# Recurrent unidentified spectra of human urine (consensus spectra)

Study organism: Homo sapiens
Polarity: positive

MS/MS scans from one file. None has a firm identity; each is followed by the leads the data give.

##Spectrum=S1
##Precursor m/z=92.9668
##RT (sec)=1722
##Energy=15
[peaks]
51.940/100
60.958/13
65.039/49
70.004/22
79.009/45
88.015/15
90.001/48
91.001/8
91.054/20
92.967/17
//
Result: Reads as inorganic or metal-containing ion. This scan alone may not settle the call.

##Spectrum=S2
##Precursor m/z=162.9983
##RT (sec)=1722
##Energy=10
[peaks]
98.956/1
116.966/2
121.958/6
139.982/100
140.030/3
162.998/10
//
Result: Reads as inorganic or metal-containing ion.

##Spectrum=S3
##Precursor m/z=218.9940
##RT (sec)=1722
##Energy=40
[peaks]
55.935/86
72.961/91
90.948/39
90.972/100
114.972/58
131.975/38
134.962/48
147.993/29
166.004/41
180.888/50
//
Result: Reads as inorganic or metal-containing ion.

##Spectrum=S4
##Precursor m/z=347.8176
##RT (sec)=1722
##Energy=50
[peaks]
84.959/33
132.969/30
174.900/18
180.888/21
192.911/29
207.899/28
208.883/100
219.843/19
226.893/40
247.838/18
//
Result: Reads as inorganic or metal-containing ion.

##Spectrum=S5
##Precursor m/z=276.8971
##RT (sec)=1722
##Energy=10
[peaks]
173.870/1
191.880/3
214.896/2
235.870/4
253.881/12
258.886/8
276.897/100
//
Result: Reads as inorganic or metal-containing ion.

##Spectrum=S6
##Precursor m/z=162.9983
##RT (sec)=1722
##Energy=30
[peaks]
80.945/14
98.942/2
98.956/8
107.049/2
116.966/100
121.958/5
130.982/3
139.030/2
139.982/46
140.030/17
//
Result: Reads as inorganic or metal-containing ion.

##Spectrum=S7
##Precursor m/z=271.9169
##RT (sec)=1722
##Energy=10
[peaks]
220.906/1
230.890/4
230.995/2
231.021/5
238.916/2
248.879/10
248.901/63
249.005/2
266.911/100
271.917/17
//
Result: Reads as inorganic or metal-containing ion.

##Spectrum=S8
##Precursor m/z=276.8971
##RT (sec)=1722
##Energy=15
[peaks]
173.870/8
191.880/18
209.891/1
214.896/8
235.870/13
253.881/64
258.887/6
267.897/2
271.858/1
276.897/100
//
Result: Reads as inorganic or metal-containing ion.

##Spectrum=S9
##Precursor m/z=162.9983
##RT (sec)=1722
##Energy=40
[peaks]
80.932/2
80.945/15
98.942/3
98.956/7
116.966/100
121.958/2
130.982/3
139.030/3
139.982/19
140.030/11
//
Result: Reads as inorganic or metal-containing ion.

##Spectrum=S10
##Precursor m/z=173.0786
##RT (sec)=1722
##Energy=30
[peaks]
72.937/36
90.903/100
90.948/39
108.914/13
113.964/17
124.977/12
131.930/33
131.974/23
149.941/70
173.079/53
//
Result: Ion formula probably C6H14NaO4+. Another ion of the same compound would help confirm this. Some main peaks are unassigned, so the spectrum may be mixed.

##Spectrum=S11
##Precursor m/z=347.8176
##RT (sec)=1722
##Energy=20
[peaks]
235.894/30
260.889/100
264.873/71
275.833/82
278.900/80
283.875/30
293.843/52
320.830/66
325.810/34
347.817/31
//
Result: Reads as inorganic or metal-containing ion.

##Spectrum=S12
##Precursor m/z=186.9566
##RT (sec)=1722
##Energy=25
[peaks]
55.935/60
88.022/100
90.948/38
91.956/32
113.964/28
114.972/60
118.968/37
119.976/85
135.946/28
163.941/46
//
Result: Reads as inorganic or metal-containing ion.

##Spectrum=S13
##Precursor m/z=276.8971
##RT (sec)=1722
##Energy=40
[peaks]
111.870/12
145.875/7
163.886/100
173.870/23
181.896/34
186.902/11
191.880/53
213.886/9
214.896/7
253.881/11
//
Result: Reads as inorganic or metal-containing ion.

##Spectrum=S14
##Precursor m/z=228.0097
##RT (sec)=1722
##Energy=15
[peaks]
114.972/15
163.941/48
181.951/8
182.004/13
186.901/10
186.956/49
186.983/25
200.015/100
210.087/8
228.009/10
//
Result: Reads as inorganic or metal-containing ion.

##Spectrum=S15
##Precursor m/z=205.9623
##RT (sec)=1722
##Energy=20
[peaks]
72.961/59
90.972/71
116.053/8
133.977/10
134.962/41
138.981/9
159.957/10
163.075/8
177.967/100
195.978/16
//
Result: Reads as inorganic or metal-containing ion.

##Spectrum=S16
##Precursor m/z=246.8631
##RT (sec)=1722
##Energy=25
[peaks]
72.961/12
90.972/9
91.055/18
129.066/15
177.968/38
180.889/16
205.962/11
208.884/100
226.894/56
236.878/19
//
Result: Reads as inorganic or metal-containing ion.

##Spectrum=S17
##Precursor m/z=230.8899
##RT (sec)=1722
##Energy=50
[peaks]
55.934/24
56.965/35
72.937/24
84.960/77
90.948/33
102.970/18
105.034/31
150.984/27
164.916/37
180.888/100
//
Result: Reads as inorganic or metal-containing ion.

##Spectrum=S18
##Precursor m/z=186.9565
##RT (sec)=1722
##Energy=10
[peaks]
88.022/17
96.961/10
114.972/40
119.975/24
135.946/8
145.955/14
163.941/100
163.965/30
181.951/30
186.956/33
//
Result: Reads as inorganic or metal-containing ion.

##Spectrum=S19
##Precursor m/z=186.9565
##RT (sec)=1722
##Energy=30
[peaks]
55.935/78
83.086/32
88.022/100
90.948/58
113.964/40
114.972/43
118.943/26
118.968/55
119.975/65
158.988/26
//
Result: Reads as inorganic or metal-containing ion.

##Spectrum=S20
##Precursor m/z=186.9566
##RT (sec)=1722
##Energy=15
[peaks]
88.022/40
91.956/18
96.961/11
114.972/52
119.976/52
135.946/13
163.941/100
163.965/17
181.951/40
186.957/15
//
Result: Reads as inorganic or metal-containing ion.

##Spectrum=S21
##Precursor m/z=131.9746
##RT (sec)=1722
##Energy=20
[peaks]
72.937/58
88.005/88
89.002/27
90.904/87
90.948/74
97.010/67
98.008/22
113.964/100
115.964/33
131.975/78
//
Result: Reads as iron adduct ion (FeC2H6NO2+).

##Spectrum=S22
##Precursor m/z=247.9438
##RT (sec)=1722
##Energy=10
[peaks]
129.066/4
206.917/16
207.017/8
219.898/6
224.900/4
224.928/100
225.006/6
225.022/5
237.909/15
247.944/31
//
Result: Reads as inorganic or metal-containing ion.

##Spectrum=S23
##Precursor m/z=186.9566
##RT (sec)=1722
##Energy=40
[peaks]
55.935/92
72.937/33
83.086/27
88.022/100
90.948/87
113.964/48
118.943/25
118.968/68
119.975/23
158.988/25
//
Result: Reads as inorganic or metal-containing ion.

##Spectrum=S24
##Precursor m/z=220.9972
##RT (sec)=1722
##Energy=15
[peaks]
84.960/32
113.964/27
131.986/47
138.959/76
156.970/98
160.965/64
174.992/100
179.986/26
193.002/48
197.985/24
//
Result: Reads as inorganic or metal-containing ion. This scan alone may not settle the call.

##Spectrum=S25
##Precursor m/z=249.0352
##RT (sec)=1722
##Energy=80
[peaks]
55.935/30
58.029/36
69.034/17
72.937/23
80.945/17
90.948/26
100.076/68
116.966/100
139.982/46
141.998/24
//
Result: Reads as inorganic or metal-containing ion.

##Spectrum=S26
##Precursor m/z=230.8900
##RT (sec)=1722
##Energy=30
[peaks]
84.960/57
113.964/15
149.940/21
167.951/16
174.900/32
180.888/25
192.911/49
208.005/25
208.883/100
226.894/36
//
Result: Ion formula probably C4HBrNaO5+. Some main peaks are unassigned, so the spectrum may be mixed.

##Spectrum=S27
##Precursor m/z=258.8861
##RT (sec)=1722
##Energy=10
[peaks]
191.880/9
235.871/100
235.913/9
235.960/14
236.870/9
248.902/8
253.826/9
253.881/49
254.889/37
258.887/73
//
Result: Reads as inorganic or metal-containing ion.

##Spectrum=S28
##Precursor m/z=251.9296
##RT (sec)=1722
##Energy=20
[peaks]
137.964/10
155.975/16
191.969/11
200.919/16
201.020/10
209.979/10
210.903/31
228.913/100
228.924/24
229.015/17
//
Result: Reads as inorganic or metal-containing ion.

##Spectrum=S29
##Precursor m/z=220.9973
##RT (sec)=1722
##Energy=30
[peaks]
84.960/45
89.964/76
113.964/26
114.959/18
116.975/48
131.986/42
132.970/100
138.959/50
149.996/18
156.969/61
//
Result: Reads as inorganic or metal-containing ion.

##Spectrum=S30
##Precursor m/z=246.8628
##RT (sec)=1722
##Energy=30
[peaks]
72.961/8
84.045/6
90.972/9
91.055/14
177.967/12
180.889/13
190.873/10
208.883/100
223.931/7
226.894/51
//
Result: Reads as inorganic or metal-containing ion.

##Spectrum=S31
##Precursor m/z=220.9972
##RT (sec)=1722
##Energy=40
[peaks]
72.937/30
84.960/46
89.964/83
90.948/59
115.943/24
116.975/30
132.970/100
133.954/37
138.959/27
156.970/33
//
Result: Reads as inorganic or metal-containing ion.

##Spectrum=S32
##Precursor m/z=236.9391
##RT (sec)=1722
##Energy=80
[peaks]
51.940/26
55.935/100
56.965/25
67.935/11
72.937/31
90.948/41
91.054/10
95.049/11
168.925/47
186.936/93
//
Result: Reads as inorganic or metal-containing ion.

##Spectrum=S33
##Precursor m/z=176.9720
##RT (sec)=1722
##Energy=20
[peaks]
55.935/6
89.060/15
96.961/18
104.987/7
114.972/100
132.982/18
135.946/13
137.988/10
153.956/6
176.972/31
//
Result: Reads as inorganic or metal-containing ion.

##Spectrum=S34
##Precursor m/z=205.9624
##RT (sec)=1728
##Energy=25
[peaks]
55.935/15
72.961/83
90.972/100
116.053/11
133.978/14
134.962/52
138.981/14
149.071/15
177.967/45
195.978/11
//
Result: Reads as inorganic or metal-containing ion.
